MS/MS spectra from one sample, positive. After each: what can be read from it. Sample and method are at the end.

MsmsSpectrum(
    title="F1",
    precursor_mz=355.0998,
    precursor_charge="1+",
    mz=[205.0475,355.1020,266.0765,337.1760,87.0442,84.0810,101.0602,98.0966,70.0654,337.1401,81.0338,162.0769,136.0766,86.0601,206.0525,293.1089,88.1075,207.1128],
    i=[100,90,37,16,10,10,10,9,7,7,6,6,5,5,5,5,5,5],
    ann=["C9H10NaO4+","C14H20NaO9+ (precursor)","C11H15NaO6+•","","C4H7O2+","","C5H9O2+","","","","C5H5O+","","","","","","",""]
)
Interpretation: Tentatively Leonuriside A, COc1cc(O)cc(OC)c1OC1OC(CO)C(O)C(O)C1O or a related isomer (C14H20O9, [M+Na]+). Class: Organooxygen compounds. A better scan would help confirm this. Confidence 0.51. It comes off at 0.5 min.
Candidates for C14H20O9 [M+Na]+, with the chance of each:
- Koaburaside, COc1cc(OC2OC(CO)C(O)C(O)C2O)cc(OC)c1O (0.10)
- Leonuriside A, COc1cc(O)cc(OC)c1OC1OC(CO)C(O)C(O)C1O (0.06)
- none of these (0.84)

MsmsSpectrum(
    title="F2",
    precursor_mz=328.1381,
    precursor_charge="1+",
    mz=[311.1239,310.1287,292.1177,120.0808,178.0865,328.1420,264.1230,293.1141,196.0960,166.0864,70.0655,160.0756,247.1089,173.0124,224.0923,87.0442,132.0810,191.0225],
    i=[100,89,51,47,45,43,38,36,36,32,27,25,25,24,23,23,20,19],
    ann=["","C15H20NO6+ (H2O lost)","C15H18NO5+ (2 H2O lost)","C8H10N+","C10H12NO2+","C15H22NO7+ (precursor)","C14H18NO4+ (CH2O2 + H2O lost)","","","C9H12NO2+","C4H8N+","C10H10NO+","","","C11H14NO4+","C4H7O2+","C9H10N+",""]
)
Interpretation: Ion formula probably C15H22NO7+. Confidence 0.82. It comes off at 0.5 min.

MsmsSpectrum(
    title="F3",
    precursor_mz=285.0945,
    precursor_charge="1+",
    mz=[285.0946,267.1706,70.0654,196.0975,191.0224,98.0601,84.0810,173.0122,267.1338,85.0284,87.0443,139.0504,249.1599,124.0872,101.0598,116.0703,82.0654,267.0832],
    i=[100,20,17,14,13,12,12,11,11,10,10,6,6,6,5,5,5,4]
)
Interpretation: By mass alone: 139.0504 C6H7N2O2+, 116.0703 C5H10NO2+, 101.0598 C5H9O2+, 98.0601 C5H8NO+, 87.0443 C4H7O2+, 85.0284 C4H5O2+, 84.0810 C5H10N+, 82.0654 C5H8N+, 70.0654 C4H8N+. Often a marker: 84.0810 (lysine or pipecolate immonium), 70.0654 (proline immonium); isomers are possible. No confident formula. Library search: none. It comes off at 0.5 min.

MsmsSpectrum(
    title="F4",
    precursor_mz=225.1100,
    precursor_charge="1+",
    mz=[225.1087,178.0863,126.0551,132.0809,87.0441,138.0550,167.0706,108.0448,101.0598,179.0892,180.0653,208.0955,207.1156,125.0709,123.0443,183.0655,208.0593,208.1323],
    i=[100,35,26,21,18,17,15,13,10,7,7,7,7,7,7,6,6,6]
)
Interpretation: By mass alone: 132.0809 C9H10N+, 101.0598 C5H9O2+, 87.0441 C4H7O2+. No confident formula. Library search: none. It comes off at 0.5 min.

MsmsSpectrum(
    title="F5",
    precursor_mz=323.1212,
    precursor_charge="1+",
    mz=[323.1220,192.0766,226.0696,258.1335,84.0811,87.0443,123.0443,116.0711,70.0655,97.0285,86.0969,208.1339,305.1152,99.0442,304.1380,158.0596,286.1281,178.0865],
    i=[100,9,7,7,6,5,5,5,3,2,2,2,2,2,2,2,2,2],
    ann=["C13H20N2NaO6+ (precursor)","","C8H13NNaO5+ (C5H7NO lost)","C12H20NO5+ (CNNaO lost)","C5H10N+","C4H7O2+","C7H7O2+","C5H10NO2+","C4H8N+","C5H5O2+","C5H12N+","C12H18NO2+","","C5H7O2+","","C10H8NO+","C13H20NO6+ (NNa lost)","C10H12NO2+"]
)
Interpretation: Ion formula probably C13H20N2NaO6+. Another ion of the same compound would help confirm this. Confidence 0.82. It comes off at 0.5 min.

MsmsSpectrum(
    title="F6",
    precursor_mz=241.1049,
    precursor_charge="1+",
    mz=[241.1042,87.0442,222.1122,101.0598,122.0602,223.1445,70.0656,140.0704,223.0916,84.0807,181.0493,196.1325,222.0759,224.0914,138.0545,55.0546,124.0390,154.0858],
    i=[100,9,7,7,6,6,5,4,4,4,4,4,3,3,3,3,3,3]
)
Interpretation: By mass alone: 122.0602 C7H8NO+, 101.0598 C5H9O2+, 87.0442 C4H7O2+, 84.0807 C5H10N+, 70.0656 C4H8N+, 55.0546 C4H7+. Often a marker: 84.0807 (lysine or pipecolate immonium), 70.0656 (proline immonium); isomers are possible. No confident formula. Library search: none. It comes off at 0.5 min.

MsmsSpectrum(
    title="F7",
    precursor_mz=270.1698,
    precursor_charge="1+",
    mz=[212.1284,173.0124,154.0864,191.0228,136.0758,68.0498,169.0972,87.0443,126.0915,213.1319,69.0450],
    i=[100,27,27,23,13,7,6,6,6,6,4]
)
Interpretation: Ranked ion formulas (unconfirmed): C14H24NO4+ (score 0.76, explains 59%). The first would be C14H23NO4 as [M+H]+. If C14H24NO4+: peaks explained: 212.1284 C11H18NO3+, 154.0864 C8H12NO2+, 136.0758 C8H10NO+, 126.0915 C7H12NO+, 87.0443 C4H7O2+, 68.0498 C4H6N+. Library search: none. It comes off at 0.5 min.

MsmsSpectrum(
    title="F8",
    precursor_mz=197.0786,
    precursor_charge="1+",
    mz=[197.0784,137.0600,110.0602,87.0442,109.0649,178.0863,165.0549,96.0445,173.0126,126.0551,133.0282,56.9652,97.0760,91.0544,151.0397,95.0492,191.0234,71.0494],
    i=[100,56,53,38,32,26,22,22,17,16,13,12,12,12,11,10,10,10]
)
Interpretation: Ion formula C8H14NaO4+; adduct and structure open. Another ion of the same compound would help confirm this. It comes off at 0.5 min.

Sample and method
Sample origin: Homo sapiens
Acquired on: Q Exactive
Sample metadata: extract: 50% methanol; swab type: S2; material: feces; method: C18 RP-UHPLC Q Exactive positive
Dataset: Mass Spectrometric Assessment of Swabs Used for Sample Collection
Tags: Swab, metabolomics, GNPS, feces
Repository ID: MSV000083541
